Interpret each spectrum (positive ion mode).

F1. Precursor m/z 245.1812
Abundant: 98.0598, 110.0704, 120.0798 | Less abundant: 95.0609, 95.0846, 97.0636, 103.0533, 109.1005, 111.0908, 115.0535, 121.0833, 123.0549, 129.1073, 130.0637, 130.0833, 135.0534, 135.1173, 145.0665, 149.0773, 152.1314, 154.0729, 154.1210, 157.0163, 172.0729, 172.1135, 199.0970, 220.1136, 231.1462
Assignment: No confident formula. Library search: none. Retention time: 346 s.

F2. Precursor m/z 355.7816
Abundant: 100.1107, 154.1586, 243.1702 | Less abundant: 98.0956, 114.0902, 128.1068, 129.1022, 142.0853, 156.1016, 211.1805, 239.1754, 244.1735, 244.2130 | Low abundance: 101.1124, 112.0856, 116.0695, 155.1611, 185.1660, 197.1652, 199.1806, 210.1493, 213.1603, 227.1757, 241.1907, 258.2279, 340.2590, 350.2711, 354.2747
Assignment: By mass alone: 154.1586 C10H20N+, 100.1107 C6H14N+, 98.0956 C6H12N+. No confident formula. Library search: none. Retention time: 347 s.

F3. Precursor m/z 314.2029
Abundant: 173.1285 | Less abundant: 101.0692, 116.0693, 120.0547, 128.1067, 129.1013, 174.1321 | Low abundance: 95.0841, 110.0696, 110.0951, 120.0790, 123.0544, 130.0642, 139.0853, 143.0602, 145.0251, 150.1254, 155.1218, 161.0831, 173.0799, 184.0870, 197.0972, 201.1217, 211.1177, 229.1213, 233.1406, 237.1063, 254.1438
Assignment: By mass alone: 116.0693 C5H10NO2+, 101.0692 C4H9N2O+. No confident formula. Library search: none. Retention time: 348 s.

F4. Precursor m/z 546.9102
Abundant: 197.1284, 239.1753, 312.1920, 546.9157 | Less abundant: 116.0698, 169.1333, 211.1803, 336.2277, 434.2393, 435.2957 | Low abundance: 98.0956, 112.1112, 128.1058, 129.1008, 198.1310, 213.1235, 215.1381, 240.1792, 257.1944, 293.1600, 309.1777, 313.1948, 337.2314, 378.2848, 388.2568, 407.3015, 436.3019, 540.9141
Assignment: By mass alone: 116.0698 C5H10NO2+, 112.1112 C7H14N+. No confident formula. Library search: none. Retention time: 355 s.

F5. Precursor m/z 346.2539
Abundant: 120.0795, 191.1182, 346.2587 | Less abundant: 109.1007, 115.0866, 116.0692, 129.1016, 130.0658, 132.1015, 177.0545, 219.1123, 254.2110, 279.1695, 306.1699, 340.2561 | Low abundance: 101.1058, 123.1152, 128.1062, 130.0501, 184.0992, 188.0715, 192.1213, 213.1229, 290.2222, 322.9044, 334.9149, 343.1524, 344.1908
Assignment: By mass alone: 116.0692 C5H10NO2+, 115.0866 C5H11N2O+, 101.1058 C5H13N2+. No confident formula. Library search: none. Retention time: 356 s.

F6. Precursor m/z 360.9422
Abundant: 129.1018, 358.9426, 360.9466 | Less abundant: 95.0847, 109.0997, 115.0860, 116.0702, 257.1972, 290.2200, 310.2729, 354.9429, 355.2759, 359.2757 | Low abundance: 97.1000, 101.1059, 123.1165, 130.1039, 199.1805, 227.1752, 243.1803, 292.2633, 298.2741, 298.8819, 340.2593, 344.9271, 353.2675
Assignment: By mass alone: 116.0702 C5H10NO2+, 115.0860 C5H11N2O+, 101.1059 C5H13N2+, 97.1000 C7H13+. No confident formula. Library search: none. Retention time: 357 s.

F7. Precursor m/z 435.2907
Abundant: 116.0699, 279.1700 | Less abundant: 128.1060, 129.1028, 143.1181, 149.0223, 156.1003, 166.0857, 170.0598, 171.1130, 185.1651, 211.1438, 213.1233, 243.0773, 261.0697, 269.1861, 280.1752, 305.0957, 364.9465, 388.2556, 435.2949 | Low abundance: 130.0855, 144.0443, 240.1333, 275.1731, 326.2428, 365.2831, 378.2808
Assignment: By mass alone: 116.0699 C5H10NO2+. No confident formula. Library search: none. Retention time: 357 s.

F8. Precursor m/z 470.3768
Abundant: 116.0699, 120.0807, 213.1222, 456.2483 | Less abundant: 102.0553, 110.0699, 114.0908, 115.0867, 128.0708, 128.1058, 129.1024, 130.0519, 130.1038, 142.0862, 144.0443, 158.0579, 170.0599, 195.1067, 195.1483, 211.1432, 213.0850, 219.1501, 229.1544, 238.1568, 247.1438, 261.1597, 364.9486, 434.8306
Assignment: By mass alone: 116.0699 C5H10NO2+, 115.0867 C5H11N2O+, 102.0553 C4H8NO2+. No confident formula. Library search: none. Retention time: 361 s.

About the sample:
Source: Photorhabdus or Xenorhabdus
Mass spectrometer: impact
Preparation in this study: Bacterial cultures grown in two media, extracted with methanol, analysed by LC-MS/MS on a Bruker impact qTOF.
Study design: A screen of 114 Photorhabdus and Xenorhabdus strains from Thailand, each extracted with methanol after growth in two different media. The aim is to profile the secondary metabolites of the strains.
Method: Bruker impact qTOF LC-MS/MS
Material: bacterial culture extract
Extract: methanol
Study: PhotoXeno Thai screen
